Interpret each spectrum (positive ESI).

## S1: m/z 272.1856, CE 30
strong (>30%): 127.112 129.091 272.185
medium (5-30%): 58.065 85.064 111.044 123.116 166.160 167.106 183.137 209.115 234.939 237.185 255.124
By mass alone: 129.091 C7H13O2+, 127.112 C8H15O+, 123.116 C9H15+, 111.044 C6H7O2+, 85.064 C5H9O+, 58.065 C3H8N+. No formula scored well. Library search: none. The spectrum may be mixed. Eluted at 61 s.

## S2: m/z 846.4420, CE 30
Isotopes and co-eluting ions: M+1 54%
strong (>30%): 119.085 [C9H11+]
medium (5-30%): 135.080 [C9H11O+] 281.138 [C15H21O5+] 415.212 [C24H31O6+]
weak (<5%): 129.055 147.065
Tentative composition C48H64NO12+. This ion alone may not settle the call. Estimated probability 0.71. Eluted at 62 s.

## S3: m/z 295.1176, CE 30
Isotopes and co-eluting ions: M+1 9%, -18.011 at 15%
strong (>30%): 133.065 [C9H9O+] 149.023 [C8H5O3+]
medium (5-30%): 58.056 58.907 72.879 97.028 [C5H5O2+] 125.096 [C8H13O+] 137.097 151.076 214.837 277.216
Tentative composition C15H19O6+. Estimated probability 0.83. Eluted at 62 s.

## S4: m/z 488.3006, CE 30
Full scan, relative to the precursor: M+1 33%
strong (>30%): 74.096 [C4H12N+]
medium (5-30%): 119.085 [C9H11+]
weak (<5%): 88.112
Tentative composition C28H42NO6+. A better scan would help confirm this. Estimated probability 0.79. Eluted at 62 s.

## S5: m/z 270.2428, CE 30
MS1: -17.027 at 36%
strong (>30%): 100.112 [C6H14N+] 194.191 [C13H24N+ loss of C3H8O2] 252.232 [C16H30NO+ loss of H2O] 270.243 [C16H32NO2+ (precursor)]
Ion C16H32NO2+, likely [M+H]+ of C16H31NO2; structure open. Estimated probability 0.71. Eluted at 62 s.

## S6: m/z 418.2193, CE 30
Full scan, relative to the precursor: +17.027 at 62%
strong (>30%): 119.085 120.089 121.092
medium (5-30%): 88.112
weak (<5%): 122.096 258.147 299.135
By mass alone: 119.085 C9H11+, 88.112 C5H14N+. No formula scored well. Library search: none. Eluted at 62 s.

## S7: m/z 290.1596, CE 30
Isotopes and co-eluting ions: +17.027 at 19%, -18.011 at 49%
strong (>30%): 169.086 [C9H13O3+] 227.129
medium (5-30%): 141.819 209.118 [C12H17O3+ loss of CH7NO3]
Tentative composition C13H24NO6+. Estimated probability 0.74. Eluted at 62 s.

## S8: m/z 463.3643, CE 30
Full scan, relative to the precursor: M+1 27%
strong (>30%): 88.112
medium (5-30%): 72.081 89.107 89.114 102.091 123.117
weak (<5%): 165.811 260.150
Formula candidates: C26H47N4O3+ (score 0.86, explains 73%). The first would be C26H46N4O3 as [M+H]+. If C26H47N4O3+: main product ions: 123.117 C9H15+, 102.091 C5H12NO+, 89.107 C4H13N2+, 88.112 C5H14N+, 72.081 C4H10N+. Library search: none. Eluted at 63 s.

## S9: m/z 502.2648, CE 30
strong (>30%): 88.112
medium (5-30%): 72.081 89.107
By mass alone: 89.107 C4H13N2+, 88.112 C5H14N+, 72.081 C4H10N+. No formula scored well. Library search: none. The spectrum may be mixed. Eluted at 63 s.

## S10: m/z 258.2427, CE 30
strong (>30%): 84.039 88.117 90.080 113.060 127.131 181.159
Tentative composition C15H32NO2+. Much of the strong signal is not assigned to this ion. The spectrum may be mixed. Eluted at 63 s.

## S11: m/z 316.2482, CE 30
strong (>30%): 102.091 [C5H12NO+] 123.117 [C9H15+] 216.123 [C10H18NO4+]
medium (5-30%): 78.045 111.044 [C6H7O2+] 176.091 [C7H14NO4+] 203.180 239.200 [C15H27O2+ loss of C2H7NO2]
Tentative composition C17H34NO4+. Estimated probability 0.55. The spectrum may be mixed. Eluted at 63 s.

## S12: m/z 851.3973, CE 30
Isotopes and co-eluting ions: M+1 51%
strong (>30%): 437.193 [C24H30NaO6+]
medium (5-30%): 438.197
Tentative composition C48H60NaO12+. Estimated probability 0.62. Eluted at 63 s.

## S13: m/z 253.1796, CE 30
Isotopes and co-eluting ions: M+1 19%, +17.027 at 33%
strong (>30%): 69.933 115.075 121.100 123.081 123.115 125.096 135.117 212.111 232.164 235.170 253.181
Composition C15H25O3+; not identified further. Eluted at 64 s.

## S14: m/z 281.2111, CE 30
strong (>30%): 135.080 [C9H11O+]
medium (5-30%): 57.033 [C3H5O+] 61.028 [C2H5O2+] 69.033 [C4H5O+] 83.049 [C5H7O+] 85.028 [C4H5O2+] 91.039 [C3H7O3+] 107.085 [C8H11+] 111.044 [C6H7O2+] 119.085 [C9H11+] 129.054 [C6H9O3+] 147.066
weak (<5%): 81.034 99.044 104.992 135.117 136.084
Tentative composition C17H29O3+. Estimated probability 0.74. The spectrum may be mixed. Eluted at 64 s.
Chance of each structure for C17H28O3 [M+H]+: Dihydropanaxacol, CCCCCCCC(O)C(O)CC#CC#CC(O)CC (0.12); something else (0.88)

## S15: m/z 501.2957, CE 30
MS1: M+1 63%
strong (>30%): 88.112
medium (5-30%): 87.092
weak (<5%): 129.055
Formula candidates: C28H41N2O6+ (score 0.66, explains 86%). If C28H41N2O6+: main product ions: 88.112 C5H14N+, 87.092 C4H11N2+. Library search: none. Eluted at 64 s.

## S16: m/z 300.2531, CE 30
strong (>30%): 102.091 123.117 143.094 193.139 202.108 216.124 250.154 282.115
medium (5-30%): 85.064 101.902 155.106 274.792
Tentative composition C17H34NO3+. A better scan would help confirm this. Much of the strong signal is not assigned to this ion. The spectrum may be mixed. Eluted at 64 s.

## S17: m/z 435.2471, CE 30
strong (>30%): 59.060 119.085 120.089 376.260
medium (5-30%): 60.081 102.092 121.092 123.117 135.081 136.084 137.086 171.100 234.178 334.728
By mass alone: 123.117 C9H15+, 119.085 C9H11+, 60.081 C3H10N+, 59.060 C2H7N2+. No formula scored well. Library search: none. The spectrum may be mixed. Eluted at 64 s.

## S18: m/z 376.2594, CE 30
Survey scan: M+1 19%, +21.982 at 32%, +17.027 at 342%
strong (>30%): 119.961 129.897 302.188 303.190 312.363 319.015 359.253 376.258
Composition C21H34N3O3+; not identified further. A better scan would help confirm this. Much of the strong signal is not assigned to this ion. Eluted at 64 s.

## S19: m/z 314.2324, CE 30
strong (>30%): 169.121 [C10H17O2+] 197.153 [C12H21O2+] 225.017
Composition C17H32NO4+; not identified further. A better scan would help confirm this. Estimated probability 0.96. The spectrum may be mixed. Eluted at 64 s.

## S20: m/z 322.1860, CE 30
strong (>30%): 75.044 [C3H7O2+] 80.894 89.903 99.044 [C5H7O2+]
Tentative composition C14H28NO7+. This ion alone may not settle the call. Estimated probability 0.73. The spectrum may be mixed. Eluted at 64 s.

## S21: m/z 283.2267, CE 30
strong (>30%): 65.952 97.102 [C7H13+] 109.101 [C8H13+] 121.101 [C9H13+] 135.117 [C10H15+] 152.118
Tentative composition C17H31O3+. Estimated probability 0.87. The spectrum may be mixed. Eluted at 64 s.

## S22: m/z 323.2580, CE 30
strong (>30%): 80.871 85.065 [C5H9O+] 109.101 [C8H13+] 127.112 [C8H15O+] 130.961 283.260
Tentative composition C20H35O3+. Estimated probability 0.65. Eluted at 64 s.
Chance of each structure for C20H34O3 [M+H]+: CC(C)=CC(O)CC(C)=CCCC(C)=CC(O)CC(C)=CCO (0.10); something else (0.90)

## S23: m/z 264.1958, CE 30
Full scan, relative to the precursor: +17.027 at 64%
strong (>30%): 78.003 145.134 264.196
Tentative composition C16H26NO2+. A better scan would help confirm this. Eluted at 64 s.

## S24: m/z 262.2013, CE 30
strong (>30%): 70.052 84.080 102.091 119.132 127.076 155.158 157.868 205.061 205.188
Tentative composition C13H28NO4+. Much of the strong signal is not assigned to this ion. Eluted at 65 s.

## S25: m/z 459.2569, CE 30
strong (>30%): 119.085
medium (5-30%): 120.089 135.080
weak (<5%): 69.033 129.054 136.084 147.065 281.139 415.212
By mass alone: 135.080 C9H11O+, 119.085 C9H11+. No formula scored well. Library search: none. Eluted at 65 s.

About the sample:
Species: Caenorhabditis elegans
Mass spectrometer: Thermo Orbitrap ID-X Tribrid
Method: positive mode lipidomics, C18
Material: whole worms (day 1 adults)
Medium: NGM plates with OP50, 51 mM NaCl
Genotype: wild type
Time: day 1 adult
Run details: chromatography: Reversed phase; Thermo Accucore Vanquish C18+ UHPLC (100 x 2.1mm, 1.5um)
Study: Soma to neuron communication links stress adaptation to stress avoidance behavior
